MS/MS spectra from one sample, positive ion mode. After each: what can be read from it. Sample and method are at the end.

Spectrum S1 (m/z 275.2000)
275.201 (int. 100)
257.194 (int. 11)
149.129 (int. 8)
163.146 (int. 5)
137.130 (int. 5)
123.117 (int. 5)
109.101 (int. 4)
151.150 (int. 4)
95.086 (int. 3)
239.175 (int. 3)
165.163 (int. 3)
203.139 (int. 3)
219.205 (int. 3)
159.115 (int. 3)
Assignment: Best ion formula, uncertain: C18H27O2+. RT = 18.6 min

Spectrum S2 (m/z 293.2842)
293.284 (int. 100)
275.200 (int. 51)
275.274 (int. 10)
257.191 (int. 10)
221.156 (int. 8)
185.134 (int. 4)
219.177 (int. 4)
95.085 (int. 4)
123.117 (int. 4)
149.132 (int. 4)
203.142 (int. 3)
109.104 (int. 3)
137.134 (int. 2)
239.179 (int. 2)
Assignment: The ion is C20H37O+. This scan alone may not settle the call. RT = 18.6 min

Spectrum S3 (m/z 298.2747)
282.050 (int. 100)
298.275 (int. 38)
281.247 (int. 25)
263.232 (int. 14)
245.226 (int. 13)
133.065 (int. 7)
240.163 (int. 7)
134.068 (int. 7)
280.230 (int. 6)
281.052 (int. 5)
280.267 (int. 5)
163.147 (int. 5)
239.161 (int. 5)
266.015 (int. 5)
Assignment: Best ion formula, uncertain: C18H36NO2+. Much of the strong signal is not assigned to this ion. RT = 18.6 min

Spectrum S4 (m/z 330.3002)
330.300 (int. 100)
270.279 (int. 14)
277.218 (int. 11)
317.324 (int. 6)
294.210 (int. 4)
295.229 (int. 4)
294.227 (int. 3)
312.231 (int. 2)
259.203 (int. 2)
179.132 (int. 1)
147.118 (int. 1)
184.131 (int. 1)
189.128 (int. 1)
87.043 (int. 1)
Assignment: Best ion formula, uncertain: C19H40NO3+. RT = 18.7 min

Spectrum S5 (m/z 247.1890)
229.179 (int. 100) C13H25O3+ (loss of H2O)
155.142 (int. 36) C10H19O+ (loss of C3H8O3)
173.153 (int. 8) C10H21O2+ (loss of C3H6O2)
71.087 (int. 7) C5H11+ (loss of C8H16O4)
245.171 (int. 7)
95.086 (int. 6) C7H11+ (loss of C6H16O4)
158.973 (int. 5)
188.010 (int. 5)
85.102 (int. 4)
81.071 (int. 3)
206.029 (int. 3)
188.982 (int. 3)
57.074 (int. 3)
175.978 (int. 3)
Assignment: A weak lead: MG 10:0, C13H26O4, [M+H]+. Estimated probability 0.66. RT = 18.7 min

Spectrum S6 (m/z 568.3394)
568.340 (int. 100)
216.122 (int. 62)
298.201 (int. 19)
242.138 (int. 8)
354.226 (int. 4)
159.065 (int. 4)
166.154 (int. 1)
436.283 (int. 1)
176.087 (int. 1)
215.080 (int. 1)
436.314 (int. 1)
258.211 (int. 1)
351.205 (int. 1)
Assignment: Candidate ion formulas, none certain: C30H51NO7P+ (92% of fragment height). RT = 18.7 min

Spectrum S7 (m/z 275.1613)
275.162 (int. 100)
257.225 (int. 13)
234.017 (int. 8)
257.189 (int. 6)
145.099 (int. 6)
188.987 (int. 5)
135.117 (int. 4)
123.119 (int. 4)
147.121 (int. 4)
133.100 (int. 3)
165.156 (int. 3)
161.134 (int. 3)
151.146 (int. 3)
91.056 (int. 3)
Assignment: The ion is C15H24NaO3+. Another ion of the same compound would help confirm this. RT = 18.7 min

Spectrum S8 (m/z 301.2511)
301.254 (int. 100) C21H33O+ precursor
283.241 (int. 73) C21H31+ (loss of H2O)
189.162 (int. 6) C14H21+ (loss of C7H12O)
201.166 (int. 6) C15H21+ (loss of C6H12O)
187.146 (int. 4) C14H19+ (loss of C7H14O)
227.175 (int. 4)
149.133 (int. 4) C11H17+ (loss of C10H16O)
135.117 (int. 3) C10H15+ (loss of C11H18O)
161.132 (int. 3) C12H17+ (loss of C9H16O)
255.121 (int. 3)
213.173 (int. 2)
283.147 (int. 2)
175.148 (int. 2)
213.070 (int. 2)
Assignment: Likely formula C21H32O ([M+H]+, ion C21H33O+). Estimated probability 0.79. RT = 18.7 min.
Structure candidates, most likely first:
5alpha-Pregn-2-en-20-one, CC(=O)C1CCC2C3CCC4CC=CCC4(C)C3CCC12C as [M+H]+, p=15%
3alpha-hydroxy-5alpha-pregnan-20-one, CC(=O)C1CCC2C3CCC4CC(O)CCC4(C)C3CCC12C as [M+H-H2O]+, p=10%
C=C(C)C1CCC(C)=CC1C1=CC=C(CCCCC)CC1O as [M+H]+, p=10%
CCC1CC2C3CCC(=O)C3(C)CCC2C2(C)CCCC=C12 as [M+H]+, p=8%
CCC1CCCC2(C)C1=CCC1C3CCC(=O)C3(C)CCC12 as [M+H]+, p=4%
none of these, p=53%

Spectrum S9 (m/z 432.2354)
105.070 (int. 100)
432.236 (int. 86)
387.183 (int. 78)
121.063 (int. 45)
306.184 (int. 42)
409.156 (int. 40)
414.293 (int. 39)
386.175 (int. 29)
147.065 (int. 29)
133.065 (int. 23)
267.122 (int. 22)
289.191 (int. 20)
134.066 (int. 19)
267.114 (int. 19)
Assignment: Candidate ion formulas, none certain: C24H34NO6+ (76% of fragment height). RT = 18.7 min

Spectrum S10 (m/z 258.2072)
132.102 (int. 100) C6H14NO2+ (loss of C8H14O)
86.098 (int. 35) C5H12N+ (loss of C9H16O3)
212.205 (int. 26)
240.199 (int. 15)
127.109 (int. 6)
212.168 (int. 3)
57.074 (int. 3)
223.062 (int. 2)
212.123 (int. 2)
127.121 (int. 2)
67.055 (int. 1)
Assignment: Best ion formula, uncertain: C14H28NO3+. This scan alone may not settle the call. Estimated probability 0.70. RT = 18.7 min

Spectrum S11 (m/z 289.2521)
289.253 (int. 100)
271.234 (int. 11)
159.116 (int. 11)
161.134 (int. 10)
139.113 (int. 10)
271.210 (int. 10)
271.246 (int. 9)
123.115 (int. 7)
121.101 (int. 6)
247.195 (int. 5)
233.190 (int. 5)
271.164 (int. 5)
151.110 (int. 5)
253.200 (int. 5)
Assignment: The ion is C20H33O+. RT = 18.8 min

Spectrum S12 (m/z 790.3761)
387.177 (int. 100)
105.070 (int. 54) C8H9+
267.122 (int. 31) C14H19O5+
121.065 (int. 22) C8H9O+
147.062 (int. 11)
409.169 (int. 5)
369.161 (int. 5) C29H21+
129.054 (int. 4) C6H9O3+
410.180 (int. 4)
404.204 (int. 3)
281.096 (int. 3)
263.098 (int. 2)
281.108 (int. 2)
369.193 (int. 2)
Assignment: Best ion formula, uncertain: C44H56NO12+. Another ion of the same compound would help confirm this. Estimated probability 0.68. RT = 18.8 min

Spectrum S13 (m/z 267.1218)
121.064 (int. 100) C8H9O+ (loss of C6H10O4)
147.064 (int. 40) C6H11O4+ (loss of C8H8O)
129.053 (int. 24) C6H9O3+ (loss of C8H10O2)
249.191 (int. 24)
219.137 (int. 22)
249.151 (int. 13)
69.036 (int. 13)
221.151 (int. 12)
91.040 (int. 10) C3H7O3+ (loss of C11H12O2)
221.165 (int. 10)
83.051 (int. 9)
57.037 (int. 7)
249.135 (int. 7)
111.045 (int. 7) C6H7O2+ (loss of C8H12O3)
Assignment: Likely formula C14H18O5 ([M+H]+, ion C14H19O5+). This scan alone may not settle the call. Estimated probability 0.72. RT = 18.8 min

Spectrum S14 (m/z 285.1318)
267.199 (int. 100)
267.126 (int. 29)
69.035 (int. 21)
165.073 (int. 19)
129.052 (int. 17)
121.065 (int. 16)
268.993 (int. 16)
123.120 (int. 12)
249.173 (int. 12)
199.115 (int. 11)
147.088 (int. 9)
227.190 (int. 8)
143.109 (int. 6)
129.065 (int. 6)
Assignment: Best ion formula, uncertain: C14H21O6+. Another ion of the same compound would help confirm this. RT = 18.8 min

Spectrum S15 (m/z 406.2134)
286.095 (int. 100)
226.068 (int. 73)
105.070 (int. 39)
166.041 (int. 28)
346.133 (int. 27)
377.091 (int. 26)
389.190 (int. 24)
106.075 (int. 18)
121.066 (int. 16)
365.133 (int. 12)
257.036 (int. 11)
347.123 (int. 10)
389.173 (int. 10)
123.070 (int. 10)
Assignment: Best ion formula, uncertain: C22H30NO6+. The selected precursor is its M+2 isotope peak. RT = 18.8 min

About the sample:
Acquired on: TripleTOF 5600
Preparation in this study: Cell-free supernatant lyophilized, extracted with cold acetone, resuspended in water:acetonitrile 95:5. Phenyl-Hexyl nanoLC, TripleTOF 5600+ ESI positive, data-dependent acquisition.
Sample: method: TripleTOF 5600+ positive, Phenyl-Hexyl nanoLC; treatment: 1 M NaCl (optimal); material: culture medium; run type: medium control
Study: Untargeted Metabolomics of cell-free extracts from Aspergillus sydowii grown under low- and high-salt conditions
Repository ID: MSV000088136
